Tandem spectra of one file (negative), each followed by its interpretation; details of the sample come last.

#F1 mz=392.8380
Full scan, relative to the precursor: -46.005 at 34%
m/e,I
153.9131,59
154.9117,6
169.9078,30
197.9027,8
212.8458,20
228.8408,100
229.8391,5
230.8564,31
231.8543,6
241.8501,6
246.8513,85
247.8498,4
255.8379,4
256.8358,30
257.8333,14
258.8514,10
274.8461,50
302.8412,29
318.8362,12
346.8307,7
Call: Likely inorganic or metal-containing ion. Confidence 0.80. tR 13.0 min. CE 35.

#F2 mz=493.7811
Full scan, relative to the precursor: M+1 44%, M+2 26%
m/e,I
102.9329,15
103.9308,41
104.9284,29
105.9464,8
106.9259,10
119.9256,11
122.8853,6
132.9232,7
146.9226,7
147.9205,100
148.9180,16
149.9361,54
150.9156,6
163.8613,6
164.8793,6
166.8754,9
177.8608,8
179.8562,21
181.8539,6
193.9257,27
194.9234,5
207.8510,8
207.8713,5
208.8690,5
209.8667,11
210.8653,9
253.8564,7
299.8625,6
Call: Likely inorganic or metal-containing ion. Confidence 0.80. tR 13.1 min. CE 35.

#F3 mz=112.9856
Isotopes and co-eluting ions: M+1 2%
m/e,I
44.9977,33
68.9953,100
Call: Losses from the precursor: CO2 to 68.9953. Likely Trifluoroacetic acid, O=C(O)C(F)(F)F (C2HF3O2, [M-H]-). Confidence 0.81. tR 13.1 min. CE 35.
Possible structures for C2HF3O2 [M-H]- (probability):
- Trifluoroacetic acid, O=C(O)C(F)(F)F 0.81
- other 0.19

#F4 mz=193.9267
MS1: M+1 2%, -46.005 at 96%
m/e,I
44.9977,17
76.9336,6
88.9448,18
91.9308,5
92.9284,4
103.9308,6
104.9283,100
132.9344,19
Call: Likely inorganic or metal-containing ion. Confidence 0.80. tR 13.1 min. CE 35.

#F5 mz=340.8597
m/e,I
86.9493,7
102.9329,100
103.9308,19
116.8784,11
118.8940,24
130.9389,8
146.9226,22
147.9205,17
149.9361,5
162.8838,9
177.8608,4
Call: Likely inorganic or metal-containing ion. Confidence 0.80. tR 13.1 min. CE 35.

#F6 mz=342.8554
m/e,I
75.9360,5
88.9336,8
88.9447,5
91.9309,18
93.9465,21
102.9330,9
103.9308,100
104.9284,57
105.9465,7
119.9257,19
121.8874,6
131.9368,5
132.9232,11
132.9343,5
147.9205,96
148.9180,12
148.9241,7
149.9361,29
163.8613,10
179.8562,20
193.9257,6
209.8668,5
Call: Likely inorganic or metal-containing ion. Confidence 0.80. tR 13.1 min. CE 35.

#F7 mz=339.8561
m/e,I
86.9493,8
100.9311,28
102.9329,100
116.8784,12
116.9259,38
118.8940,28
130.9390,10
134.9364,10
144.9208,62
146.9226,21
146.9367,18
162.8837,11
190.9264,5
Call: Likely inorganic or metal-containing ion. Confidence 0.80. tR 13.1 min. CE 35.

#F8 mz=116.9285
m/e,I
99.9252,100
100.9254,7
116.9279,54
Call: Likely inorganic or metal-containing ion. This scan alone may not settle the call. Confidence 0.78. tR 13.1 min. CE 35.

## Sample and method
Sample origin: Homo sapiens
Mass spectrometer: Thermo Orbitrap Fusion Lumos Tribrid
Study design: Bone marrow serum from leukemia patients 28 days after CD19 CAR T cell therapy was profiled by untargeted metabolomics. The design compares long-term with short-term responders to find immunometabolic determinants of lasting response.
Run details: material: bone marrow serum; treatment: CD19 CAR T cell therapy; clinical group: leukemia, short-term responder to CD19 CAR T therapy; time: day 28 after CAR T infusion; method: reversed-phase negative
Study: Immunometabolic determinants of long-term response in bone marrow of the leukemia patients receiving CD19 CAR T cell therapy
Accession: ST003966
